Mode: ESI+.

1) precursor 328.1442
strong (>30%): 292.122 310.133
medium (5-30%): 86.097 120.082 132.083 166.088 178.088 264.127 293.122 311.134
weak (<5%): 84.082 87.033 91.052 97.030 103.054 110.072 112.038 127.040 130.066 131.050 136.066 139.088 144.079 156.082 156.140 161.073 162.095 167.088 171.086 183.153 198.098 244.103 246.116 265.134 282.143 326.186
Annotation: Mass differences fit H2O to 310.133, 2 H2O to 292.122, CH2O2 + H2O to 264.127. Low-mass fragments fit 86.097 C5H12N+. No confident formula. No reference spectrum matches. Retention 32 s.

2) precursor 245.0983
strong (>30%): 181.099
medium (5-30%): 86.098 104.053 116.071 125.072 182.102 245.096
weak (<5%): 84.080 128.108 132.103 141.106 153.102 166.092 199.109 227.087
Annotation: Best ion formula, uncertain: C9H18NaO6+. The call may need more than this one scan. Much of the strong signal is not assigned to this ion. Retention 34 s.

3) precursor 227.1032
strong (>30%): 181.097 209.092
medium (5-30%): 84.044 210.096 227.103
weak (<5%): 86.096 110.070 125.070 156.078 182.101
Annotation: Best ion formula, uncertain: C10H15N2O4+. A better scan would help confirm this. Retention 34 s.
Annotated peaks: 227.103 = C10H15N2O4+ precursor; 209.092 = C10H13N2O3+ (loss of H2O); 181.097 = C9H13N2O2+ (loss of CH2O2); 125.070 = C6H9N2O+ (loss of C4H6O3); 84.044 = C4H6NO+ (loss of C6H9NO3)

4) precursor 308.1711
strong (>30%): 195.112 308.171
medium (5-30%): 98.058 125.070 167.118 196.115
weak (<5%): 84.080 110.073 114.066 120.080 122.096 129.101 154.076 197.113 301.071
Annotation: C14H22N5O3+; most likely C14H21N5O3 as [M+H]+. No structure assigned. Retention 36 s.
Annotated peaks: 308.171 = C14H22N5O3+ precursor; 195.112 = C10H15N2O2+ (loss of C4H7N3O); 167.118 = C9H15N2O+ (loss of C5H7N3O2); 125.070 = C6H9N2O+ (loss of C8H13N3O2)

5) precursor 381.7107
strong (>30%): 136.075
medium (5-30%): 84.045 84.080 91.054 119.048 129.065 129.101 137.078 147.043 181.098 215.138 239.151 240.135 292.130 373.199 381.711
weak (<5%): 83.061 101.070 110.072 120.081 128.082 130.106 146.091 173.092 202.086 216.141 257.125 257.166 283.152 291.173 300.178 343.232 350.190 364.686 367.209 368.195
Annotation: Low-mass fragments fit 129.065 C5H9N2O2+, 91.054 C7H7+, 84.080 C5H10N+, 84.045 C4H6NO+. No confident formula. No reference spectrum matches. Retention 37 s.

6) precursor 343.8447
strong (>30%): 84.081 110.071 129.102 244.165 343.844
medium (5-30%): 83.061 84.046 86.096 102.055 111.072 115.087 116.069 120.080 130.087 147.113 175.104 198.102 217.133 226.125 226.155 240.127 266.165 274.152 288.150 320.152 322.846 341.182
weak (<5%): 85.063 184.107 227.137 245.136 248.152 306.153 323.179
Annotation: Low-mass fragments fit 115.087 C5H11N2O+, 102.055 C4H8NO2+, 86.096 C5H12N+, 84.081 C5H10N+, 83.061 C4H7N2+. Commonly read as 84.081 (lysine or pipecolate immonium), though other structures fit. No confident formula. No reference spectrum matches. Retention 37 s.

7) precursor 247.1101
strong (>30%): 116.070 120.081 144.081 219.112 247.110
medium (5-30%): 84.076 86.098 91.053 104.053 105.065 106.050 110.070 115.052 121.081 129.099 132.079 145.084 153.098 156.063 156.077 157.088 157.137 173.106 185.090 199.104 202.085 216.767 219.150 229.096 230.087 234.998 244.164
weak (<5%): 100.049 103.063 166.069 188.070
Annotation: [M+H]+ of C10H18N2O3S; a weak lead is Methionylproline, CSCCC(N)C(=O)N1CCCC1C(=O)O or something close to it. Likely class: Carboxylic acids and derivatives. A better scan would help confirm this. Retention 40 s.
Possible structures for C10H18N2O3S [M+H]+ (probability): Methionylproline, CSCCC(N)C(=O)N1CCCC1C(=O)O 0.62; other 0.38
Annotated peaks: 247.110 = C10H19N2O3S+ precursor; 166.069 = C9H12NS+ (loss of CH7NO3); 144.081 = C10H10N+ (loss of H9NO3S); 120.081 = C8H10N+ (loss of C2H9NO3S); 116.070 = C5H10NO2+ (loss of C5H9NOS); 106.050 = C3H8NO3+ (loss of C7H11NS); 105.065 = C3H9N2O2+ (loss of C7H10OS); 104.053 = C4H10NS+ (loss of C6H9NO3)

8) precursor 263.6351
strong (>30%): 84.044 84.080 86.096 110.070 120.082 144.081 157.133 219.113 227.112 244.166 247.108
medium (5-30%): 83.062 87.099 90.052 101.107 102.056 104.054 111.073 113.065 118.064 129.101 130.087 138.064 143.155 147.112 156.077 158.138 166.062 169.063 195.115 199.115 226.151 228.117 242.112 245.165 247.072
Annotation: No confident formula. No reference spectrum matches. Retention 41 s.

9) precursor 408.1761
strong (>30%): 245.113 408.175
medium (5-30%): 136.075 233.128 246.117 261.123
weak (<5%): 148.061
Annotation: [M+H]+ of C19H25N3O7; probably Tyr-Pro-Glu, NC(Cc1ccc(O)cc1)C(=O)N1CCCC1C(=O)NC(CCC(=O)O)C(=O)O or a near isomer. Likely class: Polypeptides. Retention 43 s.
Possible structures for C19H25N3O7 [M+H]+ (probability): Tyr-Pro-Glu, NC(Cc1ccc(O)cc1)C(=O)N1CCCC1C(=O)NC(CCC(=O)O)C(=O)O 0.77; other 0.23
Annotated peaks: 408.175 = C19H26N3O7+ precursor; 261.123 = C14H17N2O3+ (loss of C5H9NO4); 245.113 = C10H17N2O5+ (loss of C9H9NO2); 233.128 = C13H17N2O2+ (loss of C6H9NO5); 136.075 = C8H10NO+

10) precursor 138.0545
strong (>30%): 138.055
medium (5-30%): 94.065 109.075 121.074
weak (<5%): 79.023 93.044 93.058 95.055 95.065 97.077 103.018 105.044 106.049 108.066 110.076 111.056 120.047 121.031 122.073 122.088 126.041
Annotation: Ion formula C7H8NO2+; adduct and structure open. Retention 44 s.

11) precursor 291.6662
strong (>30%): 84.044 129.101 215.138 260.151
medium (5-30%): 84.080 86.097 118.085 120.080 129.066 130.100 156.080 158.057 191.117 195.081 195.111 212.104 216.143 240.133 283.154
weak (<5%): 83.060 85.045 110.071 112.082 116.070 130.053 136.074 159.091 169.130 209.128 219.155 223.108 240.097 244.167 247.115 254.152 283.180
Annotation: Low-mass fragments fit 86.097 C5H12N+, 84.080 C5H10N+, 84.044 C4H6NO+. Commonly read as 84.080 (lysine or pipecolate immonium), 84.044 (glutamate or glutamine fragment), though other structures fit. No confident formula. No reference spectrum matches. Retention 44 s.

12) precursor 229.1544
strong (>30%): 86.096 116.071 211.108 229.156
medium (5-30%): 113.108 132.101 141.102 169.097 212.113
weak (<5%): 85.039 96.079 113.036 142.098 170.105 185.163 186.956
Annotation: C11H21N2O3+; most likely C11H20N2O3 as [M+H]+. No structure assigned. Likely class: Carboxylic acids and derivatives. Retention 44 s.
Annotated peaks: 229.156 = C11H21N2O3+ precursor; 169.097 = C8H13N2O2+ (loss of C3H8O); 141.102 = C7H13N2O+ (loss of C4H8O2); 132.101 = C6H14NO2+ (loss of C5H7NO); 116.071 = C5H10NO2+ (loss of C6H11NO); 113.108 = C6H13N2+ (loss of C5H8O3); 86.096 = C5H12N+ (loss of C6H9NO3); 85.039 = C3H5N2O+ (loss of C8H16O2)

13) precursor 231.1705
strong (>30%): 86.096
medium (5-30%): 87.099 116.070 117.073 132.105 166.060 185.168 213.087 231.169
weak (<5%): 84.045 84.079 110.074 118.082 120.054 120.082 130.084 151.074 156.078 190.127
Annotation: C11H23N2O3+; most likely C11H22N2O3 as [M+H]+. No structure assigned. Likely class: Carboxylic acids and derivatives. A better scan would help confirm this. Retention 45 s.
Possible structures for C11H22N2O3 [M+H]+ (probability): Valylleucine, CC(C)CC(NC(=O)C(N)C(C)C)C(=O)O 0.07; ValylIsoleucine, CCC(C)C(NC(=O)C(N)C(C)C)C(=O)O 0.06; Leucylvaline, CC(C)CC(N)C(=O)NC(C(=O)O)C(C)C 0.05; CCCCNCC(=O)NC(C(=O)O)C(C)C 0.03; 2-(5-aminopentanoylamino)-4-methylpentanoic acid, CC(C)CC(NC(=O)CCCCN)C(=O)O 0.03; other 0.76
Annotated peaks: 231.169 = C11H23N2O3+ precursor; 120.082 = C8H10N+ (loss of C3H13NO3); 116.070 = C5H10NO2+ (loss of C6H13NO); 86.096 = C5H12N+ (loss of C6H11NO3)

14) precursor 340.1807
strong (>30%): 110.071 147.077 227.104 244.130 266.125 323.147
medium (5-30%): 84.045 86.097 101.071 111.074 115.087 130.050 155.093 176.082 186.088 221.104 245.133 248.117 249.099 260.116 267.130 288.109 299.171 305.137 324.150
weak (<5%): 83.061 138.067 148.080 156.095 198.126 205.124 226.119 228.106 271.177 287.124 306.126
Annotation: Low-mass fragments fit 130.050 C5H8NO3+, 115.087 C5H11N2O+, 101.071 C4H9N2O+, 86.097 C5H12N+, 84.045 C4H6NO+. Commonly read as 86.097 (leucine or isoleucine immonium), though other structures fit. No confident formula. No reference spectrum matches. Retention 46 s.

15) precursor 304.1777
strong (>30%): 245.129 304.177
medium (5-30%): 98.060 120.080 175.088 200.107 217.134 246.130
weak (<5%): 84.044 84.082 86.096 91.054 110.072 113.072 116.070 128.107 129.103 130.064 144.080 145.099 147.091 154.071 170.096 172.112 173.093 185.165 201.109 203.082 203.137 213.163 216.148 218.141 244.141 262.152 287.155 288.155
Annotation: [M+H]+ of C15H21N5O2; probably N=C(N)NCCCC1NC(=O)C(Cc2ccccc2)NC1=O or a near isomer. Likely class: Carboxylic acids and derivatives. Retention 46 s.
Possible structures for C15H21N5O2 [M+H]+ (probability): N=C(N)NCCCC1NC(=O)C(Cc2ccccc2)NC1=O 0.73; other 0.27
Annotated peaks: 304.177 = C15H22N5O2+ precursor; 245.129 = C14H17N2O2+ (loss of CH5N3); 217.134 = C13H17N2O+ (loss of C2H5N3O); 200.107 = C13H14NO+ (loss of C2H8N4O); 172.112 = C12H14N+ (loss of C3H8N4O2); 170.096 = C12H12N+ (loss of C3H10N4O2); 147.091 = C9H11N2+ (loss of C6H11N3O2); 144.080 = C10H10N+ (loss of C5H12N4O2); 130.064 = C9H8N+ (loss of C6H14N4O2); 129.103 = C6H13N2O+ (loss of C9H9N3O); 128.107 = C7H14NO+ (loss of C8H8N4O); 120.080 = C8H10N+ (loss of C7H12N4O2); 116.070 = C5H10NO2+ (loss of C10H12N4); 110.072 = C5H8N3+ (loss of C10H14N2O2); 98.060 = C5H8NO+; 91.054 = C7H7+; 86.096 = C5H12N+; 84.044 = C4H6NO+

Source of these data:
Species named by the depositors: Homo sapiens
Mass spectrometer: maXis
Preparation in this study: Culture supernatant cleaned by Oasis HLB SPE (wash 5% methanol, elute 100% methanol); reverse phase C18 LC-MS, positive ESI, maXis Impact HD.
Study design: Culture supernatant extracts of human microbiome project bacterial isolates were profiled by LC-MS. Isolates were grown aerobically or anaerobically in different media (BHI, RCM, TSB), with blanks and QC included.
Material: culture supernatant
Method: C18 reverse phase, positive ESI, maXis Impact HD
Medium: tryptic soy broth
Extract: SPE, 100% methanol elution
Strain: Bifidobacterium breve EX336960VC18
Setting: anaerobic
Data set: HMP cultures full set
Keywords: bacteria, cultures, gut
MassIVE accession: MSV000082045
